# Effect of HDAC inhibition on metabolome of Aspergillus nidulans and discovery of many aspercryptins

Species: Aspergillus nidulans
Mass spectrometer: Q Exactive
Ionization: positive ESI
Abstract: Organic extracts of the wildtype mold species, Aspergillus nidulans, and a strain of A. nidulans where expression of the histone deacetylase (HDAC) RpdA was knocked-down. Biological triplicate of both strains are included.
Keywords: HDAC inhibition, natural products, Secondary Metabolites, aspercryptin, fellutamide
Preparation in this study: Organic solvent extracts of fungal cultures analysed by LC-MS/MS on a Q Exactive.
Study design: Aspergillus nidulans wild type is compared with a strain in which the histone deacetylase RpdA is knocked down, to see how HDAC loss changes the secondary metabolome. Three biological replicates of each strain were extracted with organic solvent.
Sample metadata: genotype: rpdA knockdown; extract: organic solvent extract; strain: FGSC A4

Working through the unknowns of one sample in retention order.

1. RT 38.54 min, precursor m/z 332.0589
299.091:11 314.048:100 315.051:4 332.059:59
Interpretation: Mass differences fit H2O to 314.048. Ranked ion formulas (unconfirmed): C16H14NO5S+, score 0.42; C10H15NNaO10+, score 0.31. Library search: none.

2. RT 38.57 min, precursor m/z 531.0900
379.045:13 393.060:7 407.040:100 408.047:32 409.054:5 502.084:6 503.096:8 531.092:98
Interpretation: Ranked ion formulas (unconfirmed): C26H20NaO11+, score 0.47; C20H23N2O13S+, score 0.09. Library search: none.

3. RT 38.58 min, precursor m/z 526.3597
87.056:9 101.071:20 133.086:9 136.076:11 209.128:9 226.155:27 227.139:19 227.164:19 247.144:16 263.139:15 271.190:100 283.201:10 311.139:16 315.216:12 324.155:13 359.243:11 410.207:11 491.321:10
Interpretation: Tentative composition C26H48N5O6+. This scan alone may not settle the call. (p = 0.69).
Peaks:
m/z 87.056 C3H7N2O+
m/z 101.071 C4H9N2O+
m/z 136.076 C8H10NO+
m/z 209.128 C11H17N2O2+
m/z 226.155 C11H20N3O2+
m/z 227.139 C11H19N2O3+
m/z 227.164 C13H23O3+
m/z 247.144 C14H19N2O2+
m/z 263.139 C14H19N2O3+
m/z 324.155 C15H22N3O5+
